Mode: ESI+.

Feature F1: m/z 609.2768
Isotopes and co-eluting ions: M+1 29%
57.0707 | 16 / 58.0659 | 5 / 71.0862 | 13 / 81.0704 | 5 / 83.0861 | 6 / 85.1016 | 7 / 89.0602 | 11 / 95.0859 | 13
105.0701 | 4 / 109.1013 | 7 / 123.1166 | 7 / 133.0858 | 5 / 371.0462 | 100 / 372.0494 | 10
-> Fragments with one fitting formula: 133.0858 C6H13O3+, 109.1013 C8H13+, 95.0859 C7H11+, 89.0602 C4H9O2+, 85.1016 C6H13+, 83.0861 C6H11+, 81.0704 C6H9+, 71.0862 C5H11+. Ranked ion formulas (unconfirmed): C27H45O15+, score 0.31. Retention time: 16.2 min. Collision energy 30.

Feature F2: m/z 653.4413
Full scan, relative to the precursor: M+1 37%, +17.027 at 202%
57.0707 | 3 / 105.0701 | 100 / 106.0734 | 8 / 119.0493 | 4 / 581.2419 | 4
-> Ranked ion formulas (unconfirmed): C40H61O7+, score 0.72. The first would be C40H60O7 as [M+H]+. Assuming C40H61O7+: peaks explained: 119.0493 C8H7O+, 105.0701 C8H9+. Retention time: 16.2 min. Collision energy 30.

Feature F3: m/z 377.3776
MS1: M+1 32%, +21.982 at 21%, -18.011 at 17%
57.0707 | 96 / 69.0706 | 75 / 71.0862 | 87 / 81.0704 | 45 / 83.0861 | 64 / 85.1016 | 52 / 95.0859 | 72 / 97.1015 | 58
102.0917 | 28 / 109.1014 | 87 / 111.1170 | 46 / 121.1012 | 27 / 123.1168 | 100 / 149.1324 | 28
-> Ion formula probably C26H49O+. Estimated probability 0.50. Retention time: 16.2 min. Collision energy 30.
Fragment ions: 57.0707 C4H9+; 69.0706 C5H9+; 71.0862 C5H11+; 81.0704 C6H9+; 83.0861 C6H11+; 85.1016 C6H13+; 95.0859 C7H11+; 97.1015 C7H13+; 109.1014 C8H13+; 111.1170 C8H15+; 121.1012 C9H13+; 149.1324 C11H17+

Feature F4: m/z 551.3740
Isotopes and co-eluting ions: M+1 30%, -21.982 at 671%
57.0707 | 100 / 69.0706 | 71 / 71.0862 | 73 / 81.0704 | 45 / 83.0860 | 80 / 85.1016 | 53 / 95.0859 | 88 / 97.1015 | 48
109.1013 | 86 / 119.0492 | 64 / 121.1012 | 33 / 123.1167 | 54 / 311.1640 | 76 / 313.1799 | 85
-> Fragments with one fitting formula: 121.1012 C9H13+, 109.1013 C8H13+, 97.1015 C7H13+, 95.0859 C7H11+, 85.1016 C6H13+, 83.0860 C6H11+, 81.0704 C6H9+, 71.0862 C5H11+, 69.0706 C5H9+. Retention time: 16.3 min. Collision energy 30.

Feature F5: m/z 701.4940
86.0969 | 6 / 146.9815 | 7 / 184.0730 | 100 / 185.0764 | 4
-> [M+H]+ of PC 30:3, C38H70NO8P. What was isolated is the M+1 isotope of that ion. Estimated probability 0.93. The spectrum may be mixed. Retention time: 16.3 min. Collision energy 30.

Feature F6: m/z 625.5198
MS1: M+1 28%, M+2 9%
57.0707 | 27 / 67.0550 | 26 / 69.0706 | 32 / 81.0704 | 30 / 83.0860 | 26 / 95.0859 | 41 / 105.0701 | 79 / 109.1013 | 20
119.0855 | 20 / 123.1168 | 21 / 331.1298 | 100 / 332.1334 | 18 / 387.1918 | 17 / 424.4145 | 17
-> Composition C41H69O4+; not identified further. Likely class: Glycerolipids. This scan alone may not settle the call. Estimated probability 0.97. Retention time: 16.3 min. Collision energy 30.
Fragment ions: 57.0707 C4H9+; 67.0550 C5H7+; 69.0706 C5H9+; 81.0704 C6H9+; 83.0860 C6H11+; 95.0859 C7H11+; 105.0701 C8H9+; 109.1013 C8H13+; 119.0855 C9H11+

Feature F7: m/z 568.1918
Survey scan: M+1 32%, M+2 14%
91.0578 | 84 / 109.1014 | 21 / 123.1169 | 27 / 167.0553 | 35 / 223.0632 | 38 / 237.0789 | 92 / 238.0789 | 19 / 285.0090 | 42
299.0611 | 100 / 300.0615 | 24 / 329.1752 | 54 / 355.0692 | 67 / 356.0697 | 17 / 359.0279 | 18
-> Reads as siloxane background ion. Estimated probability 0.95. Retention time: 16.3 min. Collision energy 30.

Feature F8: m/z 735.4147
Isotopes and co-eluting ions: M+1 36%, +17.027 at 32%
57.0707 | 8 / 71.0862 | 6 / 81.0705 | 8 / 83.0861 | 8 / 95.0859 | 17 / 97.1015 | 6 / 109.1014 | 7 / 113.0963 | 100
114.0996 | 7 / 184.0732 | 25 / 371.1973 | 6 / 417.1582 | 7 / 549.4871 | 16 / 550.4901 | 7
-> Fragments with one fitting formula: 113.0963 C7H13O+, 109.1014 C8H13+, 97.1015 C7H13+, 95.0859 C7H11+, 83.0861 C6H11+, 81.0705 C6H9+, 71.0862 C5H11+. Retention time: 16.3 min. Collision energy 30.

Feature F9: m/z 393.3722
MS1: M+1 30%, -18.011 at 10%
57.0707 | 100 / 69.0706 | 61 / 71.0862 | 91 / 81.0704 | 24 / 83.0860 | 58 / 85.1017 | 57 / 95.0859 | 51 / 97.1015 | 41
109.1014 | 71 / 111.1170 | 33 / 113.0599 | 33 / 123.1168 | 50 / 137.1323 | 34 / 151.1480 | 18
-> Fragments with one fitting formula: 151.1480 C11H19+, 137.1323 C10H17+, 113.0599 C6H9O2+, 111.1170 C8H15+, 109.1014 C8H13+, 97.1015 C7H13+, 95.0859 C7H11+, 85.1017 C6H13+, 83.0860 C6H11+, 81.0704 C6H9+, 71.0862 C5H11+, 69.0706 C5H9+. Retention time: 16.3 min. Collision energy 30.

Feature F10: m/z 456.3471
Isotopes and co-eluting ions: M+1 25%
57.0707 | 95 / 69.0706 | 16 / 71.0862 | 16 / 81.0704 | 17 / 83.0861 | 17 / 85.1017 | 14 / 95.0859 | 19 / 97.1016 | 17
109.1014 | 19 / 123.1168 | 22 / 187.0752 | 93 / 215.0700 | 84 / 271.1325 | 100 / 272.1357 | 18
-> Ion formula probably C29H46NO3+. Estimated probability 0.79. Retention time: 16.3 min. Collision energy 30.
Fragment ions: 57.0707 C4H9+; 69.0706 C5H9+; 71.0862 C5H11+; 81.0704 C6H9+; 83.0861 C6H11+; 85.1017 C6H13+; 95.0859 C7H11+; 97.1016 C7H13+; 109.1014 C8H13+; 187.0752 C12H11O2+; 215.0700 C13H11O3+; 271.1325 C17H19O3+ (C12H27N lost)

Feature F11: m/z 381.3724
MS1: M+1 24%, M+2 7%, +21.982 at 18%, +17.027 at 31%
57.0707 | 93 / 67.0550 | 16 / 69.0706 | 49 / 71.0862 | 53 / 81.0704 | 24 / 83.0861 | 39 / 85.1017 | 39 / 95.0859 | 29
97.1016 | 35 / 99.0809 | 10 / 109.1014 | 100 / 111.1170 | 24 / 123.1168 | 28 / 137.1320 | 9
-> Ion C25H49O2+, likely [M+H]+ of C25H48O2; structure open. Estimated probability 0.73. Retention time: 16.3 min. Collision energy 30.
Fragment ions: 57.0707 C4H9+; 67.0550 C5H7+; 69.0706 C5H9+; 71.0862 C5H11+; 81.0704 C6H9+; 83.0861 C6H11+; 85.1017 C6H13+; 95.0859 C7H11+; 97.1016 C7H13+; 99.0809 C6H11O+; 109.1014 C8H13+; 111.1170 C8H15+; 137.1320 C10H17+

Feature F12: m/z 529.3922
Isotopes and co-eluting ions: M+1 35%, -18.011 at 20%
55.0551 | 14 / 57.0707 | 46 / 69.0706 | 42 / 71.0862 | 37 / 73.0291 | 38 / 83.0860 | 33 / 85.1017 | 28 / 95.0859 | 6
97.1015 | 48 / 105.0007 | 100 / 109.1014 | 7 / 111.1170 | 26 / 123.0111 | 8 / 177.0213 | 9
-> Fragments with one fitting formula: 111.1170 C8H15+, 109.1014 C8H13+, 97.1015 C7H13+, 95.0859 C7H11+, 85.1017 C6H13+, 83.0860 C6H11+, 73.0291 C3H5O2+, 71.0862 C5H11+, 69.0706 C5H9+. Retention time: 16.4 min. Collision energy 30.

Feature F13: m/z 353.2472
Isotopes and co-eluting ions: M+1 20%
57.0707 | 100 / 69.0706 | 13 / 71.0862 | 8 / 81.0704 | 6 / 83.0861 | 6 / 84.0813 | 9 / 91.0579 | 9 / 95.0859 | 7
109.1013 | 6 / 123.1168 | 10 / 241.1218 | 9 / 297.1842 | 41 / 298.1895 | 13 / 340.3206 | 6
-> Ion formula probably C24H33O2+. Possibly formed in the source. Estimated probability 0.78. Retention time: 16.4 min. Collision energy 30.
Fragment ions: 57.0707 C4H9+; 69.0706 C5H9+; 71.0862 C5H11+; 81.0704 C6H9+; 83.0861 C6H11+; 95.0859 C7H11+; 109.1013 C8H13+; 241.1218 C16H17O2+ (C8H16 lost)

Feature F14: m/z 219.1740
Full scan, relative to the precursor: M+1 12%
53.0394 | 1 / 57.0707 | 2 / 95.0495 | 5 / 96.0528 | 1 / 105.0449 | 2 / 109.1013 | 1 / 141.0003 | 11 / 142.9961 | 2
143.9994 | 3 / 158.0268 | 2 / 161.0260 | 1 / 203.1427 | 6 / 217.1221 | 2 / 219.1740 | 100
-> Ion formula probably C15H23O+. Retention time: 16.4 min. Collision energy 30.

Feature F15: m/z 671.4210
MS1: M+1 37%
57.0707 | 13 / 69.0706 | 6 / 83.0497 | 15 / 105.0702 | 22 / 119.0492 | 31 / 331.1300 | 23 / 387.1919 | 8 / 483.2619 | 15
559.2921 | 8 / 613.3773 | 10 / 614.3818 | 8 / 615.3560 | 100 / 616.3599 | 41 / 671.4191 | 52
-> Fragments with one fitting formula: 105.0702 C8H9+, 83.0497 C5H7O+, 69.0706 C5H9+. Retention time: 16.4 min. Collision energy 30.

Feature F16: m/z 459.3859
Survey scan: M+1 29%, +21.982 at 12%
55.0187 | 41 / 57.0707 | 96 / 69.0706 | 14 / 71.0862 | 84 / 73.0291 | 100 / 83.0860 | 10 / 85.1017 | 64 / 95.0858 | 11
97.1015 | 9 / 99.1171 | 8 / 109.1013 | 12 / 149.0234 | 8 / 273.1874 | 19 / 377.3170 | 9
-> Fragments with one fitting formula: 109.1013 C8H13+, 99.1171 C7H15+, 97.1015 C7H13+, 95.0858 C7H11+, 85.1017 C6H13+, 83.0860 C6H11+, 73.0291 C3H5O2+, 71.0862 C5H11+, 69.0706 C5H9+. Retention time: 16.4 min. Collision energy 30.

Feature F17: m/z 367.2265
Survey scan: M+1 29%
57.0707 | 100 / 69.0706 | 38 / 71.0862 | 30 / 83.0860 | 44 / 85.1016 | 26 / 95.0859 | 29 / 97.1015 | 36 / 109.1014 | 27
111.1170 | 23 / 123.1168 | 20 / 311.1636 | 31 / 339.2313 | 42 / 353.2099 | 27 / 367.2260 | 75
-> Ion C24H31O3+, likely [M+H]+ of C24H30O3; structure open. Estimated probability 0.84. Retention time: 16.5 min. Collision energy 30.
Fragment ions: 57.0707 C4H9+; 69.0706 C5H9+; 71.0862 C5H11+; 83.0860 C6H11+; 85.1016 C6H13+; 95.0859 C7H11+; 97.1015 C7H13+; 109.1014 C8H13+; 111.1170 C8H15+; 311.1636 C20H23O3+ (C4H8 lost); 339.2313 C23H31O2+ (CO lost); 367.2260 C24H31O3+ (precursor)

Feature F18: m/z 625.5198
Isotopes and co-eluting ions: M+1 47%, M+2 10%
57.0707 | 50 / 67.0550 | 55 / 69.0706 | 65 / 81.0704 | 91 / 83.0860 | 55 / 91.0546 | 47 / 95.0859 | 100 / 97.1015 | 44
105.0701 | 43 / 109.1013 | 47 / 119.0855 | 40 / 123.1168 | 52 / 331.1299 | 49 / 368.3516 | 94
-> Ion C41H69O4+, likely [M+H-H2O]+ of C41H70O5; structure open. Likely class: Glycerolipids. Estimated probability 0.88. Retention time: 16.5 min. Collision energy 30.
Fragment ions: 57.0707 C4H9+; 67.0550 C5H7+; 69.0706 C5H9+; 81.0704 C6H9+; 83.0860 C6H11+; 91.0546 C7H7+; 95.0859 C7H11+; 97.1015 C7H13+; 105.0701 C8H9+; 109.1013 C8H13+; 119.0855 C9H11+

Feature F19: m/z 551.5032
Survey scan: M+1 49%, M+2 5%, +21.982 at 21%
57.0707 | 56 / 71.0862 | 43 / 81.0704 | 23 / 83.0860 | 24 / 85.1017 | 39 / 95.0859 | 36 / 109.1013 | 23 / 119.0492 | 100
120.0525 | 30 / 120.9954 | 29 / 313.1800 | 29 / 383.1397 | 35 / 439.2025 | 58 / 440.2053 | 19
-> Ion formula probably C35H67O4+. The call may need more than this one scan. Estimated probability 0.82. Retention time: 16.5 min. Collision energy 30.
Fragment ions: 57.0707 C4H9+; 71.0862 C5H11+; 81.0704 C6H9+; 83.0860 C6H11+; 85.1017 C6H13+; 95.0859 C7H11+; 109.1013 C8H13+; 119.0492 C8H7O+

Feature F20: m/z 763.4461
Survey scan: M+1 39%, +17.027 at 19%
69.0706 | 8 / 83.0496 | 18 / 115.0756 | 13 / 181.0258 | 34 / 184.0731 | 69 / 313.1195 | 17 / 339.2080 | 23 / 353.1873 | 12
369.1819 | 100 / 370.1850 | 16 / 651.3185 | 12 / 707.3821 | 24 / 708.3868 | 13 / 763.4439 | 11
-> Fragments with one fitting formula: 115.0756 C6H11O2+, 83.0496 C5H7O+, 69.0706 C5H9+. Retention time: 16.5 min. Collision energy 30.

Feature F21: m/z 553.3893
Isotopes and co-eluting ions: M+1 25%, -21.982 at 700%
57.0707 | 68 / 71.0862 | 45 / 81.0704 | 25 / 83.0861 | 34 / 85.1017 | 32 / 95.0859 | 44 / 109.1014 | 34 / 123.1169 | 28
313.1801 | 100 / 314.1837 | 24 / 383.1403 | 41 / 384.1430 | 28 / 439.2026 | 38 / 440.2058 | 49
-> Ion formula probably C30H58NaO5S+. This scan alone may not settle the call. Estimated probability 0.69. Retention time: 16.5 min. Collision energy 30.
Structure candidates for C30H58O5S [M+Na]+, most likely first: Didodecyl 3,3'-sulphinylbispropionate, CCCCCCCCCCCCOC(=O)CC[S+]([O-])CCC(=O)OCCCCCCCCCCCC: 24%; none of these: 76%
Fragment ions: 57.0707 C4H9+; 71.0862 C5H11+; 81.0704 C6H9+; 83.0861 C6H11+; 85.1017 C6H13+; 95.0859 C7H11+; 109.1014 C8H13+

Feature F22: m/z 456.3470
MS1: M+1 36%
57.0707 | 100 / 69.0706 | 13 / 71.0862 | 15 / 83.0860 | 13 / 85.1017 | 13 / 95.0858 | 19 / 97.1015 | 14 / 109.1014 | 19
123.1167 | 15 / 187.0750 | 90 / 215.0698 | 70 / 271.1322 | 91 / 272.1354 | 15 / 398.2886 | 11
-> Ion formula probably C29H46NO3+. Estimated probability 0.79. Retention time: 16.5 min. Collision energy 30.
Fragment ions: 57.0707 C4H9+; 69.0706 C5H9+; 71.0862 C5H11+; 83.0860 C6H11+; 85.1017 C6H13+; 95.0858 C7H11+; 97.1015 C7H13+; 109.1014 C8H13+; 187.0750 C12H11O2+; 215.0698 C13H11O3+

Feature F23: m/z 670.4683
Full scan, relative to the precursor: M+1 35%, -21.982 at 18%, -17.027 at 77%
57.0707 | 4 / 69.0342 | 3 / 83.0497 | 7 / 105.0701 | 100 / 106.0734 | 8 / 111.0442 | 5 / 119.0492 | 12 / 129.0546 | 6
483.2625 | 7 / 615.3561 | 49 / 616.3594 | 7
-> Ion formula probably C40H64NO7+. Estimated probability 0.54. Retention time: 16.5 min. Collision energy 30.
Structure candidates for C40H60O7 [M+NH4]+, most likely first: CCCCCCCCCCCCCCCCCC(=O)OCC(O)C1OC(c2ccc(C)cc2)OC2COC(c3ccc(C)cc3)OC21: 38%; none of these: 62%
Fragment ions: 57.0707 C4H9+; 83.0497 C5H7O+; 105.0701 C8H9+; 111.0442 C6H7O2+; 119.0492 C8H7O+; 129.0546 C6H9O3+

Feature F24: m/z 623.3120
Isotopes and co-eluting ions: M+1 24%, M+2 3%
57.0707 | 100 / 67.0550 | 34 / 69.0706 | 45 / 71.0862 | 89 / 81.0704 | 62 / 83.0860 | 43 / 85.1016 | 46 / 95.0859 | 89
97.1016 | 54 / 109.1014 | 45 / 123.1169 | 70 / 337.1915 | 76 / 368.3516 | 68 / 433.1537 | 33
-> Fragments with one fitting formula: 109.1014 C8H13+, 97.1016 C7H13+, 95.0859 C7H11+, 85.1016 C6H13+, 83.0860 C6H11+, 81.0704 C6H9+, 71.0862 C5H11+, 69.0706 C5H9+. Retention time: 16.5 min. Collision energy 30.

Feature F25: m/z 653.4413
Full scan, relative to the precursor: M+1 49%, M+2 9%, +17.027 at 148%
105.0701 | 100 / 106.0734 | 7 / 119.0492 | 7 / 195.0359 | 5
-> Fragments with one fitting formula: 105.0701 C8H9+. Ranked ion formulas (unconfirmed): C32H67N2O7P2+, score 0.09. Retention time: 16.5 min. Collision energy 30.

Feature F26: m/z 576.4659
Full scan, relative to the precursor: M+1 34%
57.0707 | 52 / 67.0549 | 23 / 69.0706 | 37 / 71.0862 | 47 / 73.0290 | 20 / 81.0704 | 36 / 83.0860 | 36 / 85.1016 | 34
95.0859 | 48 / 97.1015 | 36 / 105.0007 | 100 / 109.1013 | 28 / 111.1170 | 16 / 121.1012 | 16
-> Ion C32H66NO5S+, likely [M+NH4]+ of C32H62O5S; structure open. Estimated probability 0.77. Retention time: 16.6 min. Collision energy 30.
Fragment ions: 57.0707 C4H9+; 67.0549 C5H7+; 69.0706 C5H9+; 71.0862 C5H11+; 73.0290 C3H5O2+; 81.0704 C6H9+; 83.0860 C6H11+; 85.1016 C6H13+; 95.0859 C7H11+; 97.1015 C7H13+; 105.0007 C3H5O2S+; 109.1013 C8H13+; 111.1170 C8H15+; 121.1012 C9H13+

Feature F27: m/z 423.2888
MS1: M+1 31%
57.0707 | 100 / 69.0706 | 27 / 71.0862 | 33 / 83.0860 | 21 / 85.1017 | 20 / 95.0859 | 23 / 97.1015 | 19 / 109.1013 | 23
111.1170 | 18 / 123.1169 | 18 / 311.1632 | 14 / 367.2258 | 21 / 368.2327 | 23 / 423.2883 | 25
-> Ion formula probably C28H39O3+. Estimated probability 0.77. Retention time: 16.6 min. Collision energy 30.
Fragment ions: 57.0707 C4H9+; 69.0706 C5H9+; 71.0862 C5H11+; 83.0860 C6H11+; 85.1017 C6H13+; 95.0859 C7H11+; 97.1015 C7H13+; 109.1013 C8H13+; 111.1170 C8H15+; 423.2883 C28H39O3+ (precursor)

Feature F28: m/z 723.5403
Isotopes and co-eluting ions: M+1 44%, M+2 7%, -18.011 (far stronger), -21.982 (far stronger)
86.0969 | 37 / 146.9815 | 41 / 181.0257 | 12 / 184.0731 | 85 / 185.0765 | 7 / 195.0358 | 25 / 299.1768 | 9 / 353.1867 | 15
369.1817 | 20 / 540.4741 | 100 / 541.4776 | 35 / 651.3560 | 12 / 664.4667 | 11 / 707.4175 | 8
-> Ion formula probably C39H77N2NaO6P+. Estimated probability 0.58. Retention time: 16.6 min. Collision energy 30.
Fragment ions: 86.0969 C5H12N+; 146.9815 C2H5NaO4P+; 540.4741 C34H63NNaO2+ (C5H14NO4P lost); 664.4667 C36H68NNaO6P+ (C3H9N lost)

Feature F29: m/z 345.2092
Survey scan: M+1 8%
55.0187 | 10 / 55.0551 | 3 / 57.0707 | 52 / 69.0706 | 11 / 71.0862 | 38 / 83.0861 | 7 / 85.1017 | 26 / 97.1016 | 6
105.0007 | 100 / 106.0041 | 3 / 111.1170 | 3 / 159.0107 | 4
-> Fragments with one fitting formula: 97.1016 C7H13+, 85.1017 C6H13+, 83.0861 C6H11+, 71.0862 C5H11+, 69.0706 C5H9+. Retention time: 16.6 min. Collision energy 30.

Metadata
Organism: Cricetulus griseus
Instrument: Thermo Q Exactive Orbitrap
Material: Golgi membrane from CHO cells
Extract: acidified chloroform/methanol (1:2)
This injection: chromatography: Reversed phase; ACQUITY BEH C8 column (2.1 × 100 mm, 1.7 µm); Golgi membrane sample
Title: Analysis of short chain phosphatidylcholine (PC) on the Golgi membrane
Repository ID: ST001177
